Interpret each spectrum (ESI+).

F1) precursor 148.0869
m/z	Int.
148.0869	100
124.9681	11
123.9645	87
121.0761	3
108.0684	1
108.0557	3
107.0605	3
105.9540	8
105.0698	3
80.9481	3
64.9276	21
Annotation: Ion formula C8H10N3+; adduct and structure open. A better scan would help confirm this. Some main peaks are unassigned, so the spectrum may be mixed. Elutes at 5.8 min.

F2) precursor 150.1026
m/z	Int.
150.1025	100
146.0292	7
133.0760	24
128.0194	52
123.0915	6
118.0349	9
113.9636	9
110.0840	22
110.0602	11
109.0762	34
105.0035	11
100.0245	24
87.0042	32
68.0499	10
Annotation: Ion formula C8H12N3+; adduct and structure open. A better scan would help confirm this. Elutes at 5.7 min.

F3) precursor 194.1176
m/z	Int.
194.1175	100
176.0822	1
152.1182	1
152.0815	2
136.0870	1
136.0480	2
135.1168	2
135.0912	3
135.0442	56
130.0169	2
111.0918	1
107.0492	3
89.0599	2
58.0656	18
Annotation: Ion C11H16NO2+, likely [M]+ of C11H16NO2; structure open. Elutes at 5.8 min.
Peaks: 58.0656 = C3H8N+ loss of C8H8O2; 107.0492 = C7H7O+ loss of C4H9NO; 135.0442 = C8H7O2+ loss of C3H9N; 194.1175 = C11H16NO2+ precursor
Ranked candidates for C11H16NO2 [M]+: 0.57 (4-carboxyphenyl)methyl-trimethylazanium, C[N+](C)(C)Cc1ccc(C(=O)O)cc1; 0.06 (3-carboxyphenyl)methyl-trimethylazanium, C[N+](C)(C)Cc1cccc(C(=O)O)c1; 0.37 something else

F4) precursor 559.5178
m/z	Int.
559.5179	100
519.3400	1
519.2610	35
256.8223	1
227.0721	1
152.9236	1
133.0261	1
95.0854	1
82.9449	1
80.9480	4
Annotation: Ion formula C34H68N2NaO2+; adduct and structure open. Another ion of the same compound would help confirm this. Elutes at 5.6 min.

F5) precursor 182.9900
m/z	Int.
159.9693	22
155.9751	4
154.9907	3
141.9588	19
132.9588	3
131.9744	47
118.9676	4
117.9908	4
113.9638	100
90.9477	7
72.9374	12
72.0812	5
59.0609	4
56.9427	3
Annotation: Reads as inorganic or metal-containing ion. A better scan would help confirm this. Elutes at 5.7 min.

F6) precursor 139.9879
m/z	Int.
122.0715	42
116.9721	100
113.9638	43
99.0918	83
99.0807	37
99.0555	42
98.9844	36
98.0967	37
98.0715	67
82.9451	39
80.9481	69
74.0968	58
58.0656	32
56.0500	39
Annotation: Formula: undetermined. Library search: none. Elutes at 5.6 min.

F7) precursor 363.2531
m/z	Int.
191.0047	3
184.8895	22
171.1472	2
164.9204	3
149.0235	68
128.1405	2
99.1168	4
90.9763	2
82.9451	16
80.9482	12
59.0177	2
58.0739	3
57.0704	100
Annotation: Best ion formula, uncertain: C22H35O4+. Elutes at 5.8 min.
Peaks: 57.0704 = C4H9+; 99.1168 = C7H15+; 149.0235 = C8H5O3+
Ranked candidates for C22H34O4 [M+H]+: 0.24 Diisoheptyl phthalate, CC(C)CCCCOC(=O)c1ccccc1C(=O)OCCCCC(C)C; 0.07 Diheptyl phthalate, CCCCCCCOC(=O)c1ccccc1C(=O)OCCCCCCC; 0.69 something else

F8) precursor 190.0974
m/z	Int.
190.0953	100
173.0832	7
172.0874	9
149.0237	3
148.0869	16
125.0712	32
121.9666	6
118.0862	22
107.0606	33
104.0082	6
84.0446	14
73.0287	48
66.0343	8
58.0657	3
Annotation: Neutral losses: H2O to 172.0874, C2H2O to 148.0869. Fragments with one fitting formula: 148.0869 C8H10N3+, 107.0606 C6H7N2+, 84.0446 C4H6NO+, 66.0343 C4H4N+, 58.0657 C3H8N+. Often a marker: 84.0446 (glutamate or glutamine fragment); isomers are possible. Formula: undetermined. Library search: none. Elutes at 5.6 min.

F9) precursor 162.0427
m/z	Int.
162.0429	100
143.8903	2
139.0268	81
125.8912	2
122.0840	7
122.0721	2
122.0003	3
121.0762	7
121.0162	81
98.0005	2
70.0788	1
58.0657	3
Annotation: Reads as calcium adduct ion (CaC2H10N4O2+). Elutes at 5.6 min.

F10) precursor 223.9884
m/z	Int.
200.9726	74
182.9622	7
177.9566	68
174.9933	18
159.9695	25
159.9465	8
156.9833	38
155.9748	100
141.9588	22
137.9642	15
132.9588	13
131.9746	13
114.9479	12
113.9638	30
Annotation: Reads as inorganic or metal-containing ion. Elutes at 5.8 min.

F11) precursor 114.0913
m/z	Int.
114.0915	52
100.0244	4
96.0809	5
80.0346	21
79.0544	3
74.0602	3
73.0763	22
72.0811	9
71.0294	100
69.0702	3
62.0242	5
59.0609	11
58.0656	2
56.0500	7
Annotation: Best ion formula, uncertain: C6H12NO+. Some main peaks are unassigned, so the spectrum may be mixed. Elutes at 5.8 min.

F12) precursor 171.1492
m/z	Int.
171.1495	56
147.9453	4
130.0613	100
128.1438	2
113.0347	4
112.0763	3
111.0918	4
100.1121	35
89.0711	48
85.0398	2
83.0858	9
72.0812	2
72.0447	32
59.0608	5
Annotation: Ion C9H19N2O+, likely [M+H]+ of C9H18N2O; structure open. Elutes at 5.8 min.
Peaks: 59.0608 = C2H7N2+ loss of C7H12O; 72.0447 = C3H6NO+ loss of C6H13N; 83.0858 = C6H11+ loss of C3H8N2O; 89.0711 = C3H9N2O+ loss of C6H10; 100.1121 = C6H14N+ loss of C3H5NO; 111.0918 = C6H11N2+ loss of C3H8O; 171.1495 = C9H19N2O+ precursor
Ranked candidates for C9H18N2O [M+H]+: 0.21 3-amino-N-cyclohexylpropanamide, NCCC(=O)NC1CCCCC1; 0.05 3-amino-N-(1-methylcyclopentyl)propanamide, CC1(NC(=O)CCN)CCCC1; 0.03 2-amino-N-cyclohexylpropanamide, CC(N)C(=O)NC1CCCCC1; 0.03 3-Cyclohexyl-1,1-dimethylurea, CN(C)C(=O)NC1CCCCC1; 0.68 something else

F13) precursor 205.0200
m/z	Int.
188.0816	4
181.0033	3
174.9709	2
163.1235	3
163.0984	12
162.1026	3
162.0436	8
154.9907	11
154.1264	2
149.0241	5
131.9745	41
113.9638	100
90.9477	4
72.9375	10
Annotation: Reads as inorganic or metal-containing ion. Elutes at 5.6 min.

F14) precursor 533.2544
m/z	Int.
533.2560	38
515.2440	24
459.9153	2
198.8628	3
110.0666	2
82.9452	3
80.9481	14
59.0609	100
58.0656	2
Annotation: Ion C33H33N4O3+, likely [M+H]+ of C33H32N4O3; structure open. Class: Tetrapyrroles and derivatives. A better scan would help confirm this. Elutes at 5.6 min.
Peaks: 59.0609 = C2H7N2+; 515.2440 = C33H31N4O2+ loss of H2O; 533.2560 = C33H33N4O3+ precursor

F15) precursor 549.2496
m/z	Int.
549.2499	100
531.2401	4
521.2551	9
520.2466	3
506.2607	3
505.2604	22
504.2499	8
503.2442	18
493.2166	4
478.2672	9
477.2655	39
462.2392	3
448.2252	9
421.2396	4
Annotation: [M+H]+ of C33H32N4O4; a weak lead is C=Cc1c(C)c2cc3nc4c5c6nc(cc7[nH]c(cc1[nH]2)c(C)c7CC)C(C)=C6C(=O)OC5(O)C(=O)CCC4C3C or something close to it. Class: Tetrapyrroles and derivatives. Elutes at 5.6 min.
Peaks: 477.2655 = C31H33N4O+ loss of C2O3; 503.2442 = C32H31N4O2+ loss of CH2O2; 505.2604 = C32H33N4O2+ loss of CO2; 521.2551 = C32H33N4O3+ loss of CO; 531.2401 = C33H31N4O3+ loss of H2O; 549.2499 = C33H33N4O4+ precursor
Ranked candidates for C33H32N4O4 [M+H]+: 0.35 C=Cc1c(C)c2cc3nc4c5c6nc(cc7[nH]c(cc1[nH]2)c(C)c7CC)C(C)=C6C(=O)OC5(O)C(=O)CCC4C3C; 0.04 C=CC1=C(C)c2cc3[nH]c(c4c5[nH]c(cc6nc(cc1n2)C(C)=C6CC)c(C)c5C(=O)OC4=O)C(CCC=O)C3C (in silico); 0.61 something else

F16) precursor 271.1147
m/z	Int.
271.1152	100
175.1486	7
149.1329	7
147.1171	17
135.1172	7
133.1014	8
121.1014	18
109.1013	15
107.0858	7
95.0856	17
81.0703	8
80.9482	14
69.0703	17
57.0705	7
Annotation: Reads as inorganic or metal-containing ion. A better scan would help confirm this. Elutes at 5.6 min.

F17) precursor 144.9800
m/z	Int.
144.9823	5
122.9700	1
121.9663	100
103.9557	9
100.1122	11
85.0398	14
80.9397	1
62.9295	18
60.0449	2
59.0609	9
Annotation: Reads as inorganic or metal-containing ion. A better scan would help confirm this. Elutes at 5.6 min.

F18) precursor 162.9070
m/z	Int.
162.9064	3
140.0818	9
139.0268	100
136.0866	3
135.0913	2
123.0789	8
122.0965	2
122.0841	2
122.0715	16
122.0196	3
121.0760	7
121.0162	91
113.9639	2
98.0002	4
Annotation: Formula: undetermined. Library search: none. Elutes at 5.8 min.

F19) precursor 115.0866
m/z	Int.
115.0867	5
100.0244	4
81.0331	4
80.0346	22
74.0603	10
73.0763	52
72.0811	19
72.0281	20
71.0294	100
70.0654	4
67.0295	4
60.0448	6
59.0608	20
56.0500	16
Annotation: Ion C5H11N2O+, likely [M+H]+ of C5H10N2O; structure open. Elutes at 5.8 min.

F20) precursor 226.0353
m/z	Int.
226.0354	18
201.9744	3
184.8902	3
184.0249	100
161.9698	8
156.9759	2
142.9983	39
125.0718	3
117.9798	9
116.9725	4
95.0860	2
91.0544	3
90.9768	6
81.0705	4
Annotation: Reads as inorganic or metal-containing ion. A better scan would help confirm this. Elutes at 5.6 min.

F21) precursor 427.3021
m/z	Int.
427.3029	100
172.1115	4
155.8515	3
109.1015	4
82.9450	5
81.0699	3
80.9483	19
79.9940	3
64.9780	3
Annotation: Fragments with one fitting formula: 172.1115 C12H14N+, 109.1015 C8H13+, 81.0699 C6H9+. Formula: undetermined. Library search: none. Elutes at 5.6 min.

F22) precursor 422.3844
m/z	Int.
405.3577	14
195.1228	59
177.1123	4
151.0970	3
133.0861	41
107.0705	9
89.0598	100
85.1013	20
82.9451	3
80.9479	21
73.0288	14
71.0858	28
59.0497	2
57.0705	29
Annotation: [M+NH4]+ of C23H48O5; probably 2-[2-[2-(2-pentadecoxyethoxy)ethoxy]ethoxy]ethanol, CCCCCCCCCCCCCCCOCCOCCOCCOCCO or a near isomer. Class: Organooxygen compounds. Elutes at 5.7 min.
Peaks: 57.0705 = C4H9+; 71.0858 = C5H11+; 73.0288 = C3H5O2+; 85.1013 = C6H13+; 107.0705 = C4H11O3+; 195.1228 = C8H19O5+; 405.3577 = C23H49O5+ loss of NH3
Ranked candidates for C23H48O5 [M+NH4]+: 0.70 2-[2-[2-(2-pentadecoxyethoxy)ethoxy]ethoxy]ethanol, CCCCCCCCCCCCCCCOCCOCCOCCOCCO; 0.30 something else

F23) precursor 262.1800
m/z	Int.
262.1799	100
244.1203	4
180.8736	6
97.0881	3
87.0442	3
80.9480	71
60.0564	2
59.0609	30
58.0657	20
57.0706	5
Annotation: Best ion formula, uncertain: C16H24NO2+. A better scan would help confirm this. Elutes at 5.8 min.

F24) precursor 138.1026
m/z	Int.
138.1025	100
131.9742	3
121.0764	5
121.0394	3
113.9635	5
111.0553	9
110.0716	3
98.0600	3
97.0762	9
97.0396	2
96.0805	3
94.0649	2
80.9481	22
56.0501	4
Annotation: Best ion formula, uncertain: C7H12N3+. Elutes at 5.7 min.

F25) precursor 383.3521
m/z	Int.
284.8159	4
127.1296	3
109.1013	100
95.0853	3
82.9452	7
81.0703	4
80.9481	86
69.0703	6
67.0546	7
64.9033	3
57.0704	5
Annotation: Best ion formula, uncertain: C24H47O3+. Elutes at 5.8 min.
Peaks: 57.0704 = C4H9+; 67.0546 = C5H7+; 69.0703 = C5H9+; 109.1013 = C8H13+

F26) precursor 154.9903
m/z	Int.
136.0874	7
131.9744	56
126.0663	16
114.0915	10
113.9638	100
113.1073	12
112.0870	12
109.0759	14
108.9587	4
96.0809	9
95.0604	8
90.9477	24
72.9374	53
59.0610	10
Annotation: Reads as iron adduct ion (FeC4H7N2O+). Elutes at 5.6 min.

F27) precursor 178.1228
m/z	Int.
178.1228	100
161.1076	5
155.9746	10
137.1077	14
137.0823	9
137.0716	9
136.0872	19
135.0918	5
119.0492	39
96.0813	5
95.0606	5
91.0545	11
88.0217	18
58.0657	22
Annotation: Ion formula C11H16NO+; adduct and structure open. Elutes at 5.7 min.

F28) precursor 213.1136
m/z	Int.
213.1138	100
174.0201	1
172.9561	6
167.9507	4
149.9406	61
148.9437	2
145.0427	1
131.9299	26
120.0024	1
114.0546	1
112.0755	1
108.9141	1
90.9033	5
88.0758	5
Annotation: Reads as inorganic or metal-containing ion. Elutes at 5.7 min.

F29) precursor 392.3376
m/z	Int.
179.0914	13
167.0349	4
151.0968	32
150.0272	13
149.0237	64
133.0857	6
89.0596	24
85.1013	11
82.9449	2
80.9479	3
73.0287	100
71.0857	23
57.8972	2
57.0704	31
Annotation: Ion C21H46NO5+, likely [M+NH4]+ of C21H42O5; structure open. Elutes at 5.8 min.
Peaks: 57.0704 = C4H9+; 71.0857 = C5H11+; 73.0287 = C3H5O2+; 85.1013 = C6H13+; 151.0968 = C6H15O4+; 179.0914 = C7H15O5+
Ranked candidates for C21H42O5 [M+NH4]+: 0.19 CCCCCCCCCCCCCCOCCOCCOCCOC=O (in silico); 0.81 something else

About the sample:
Source given for the study: environmental samples
Instrument: Q Exactive
Preparation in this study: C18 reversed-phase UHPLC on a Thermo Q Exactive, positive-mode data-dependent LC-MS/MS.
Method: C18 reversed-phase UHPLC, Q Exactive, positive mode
Title: EMP 500 Metabolomics
Keywords: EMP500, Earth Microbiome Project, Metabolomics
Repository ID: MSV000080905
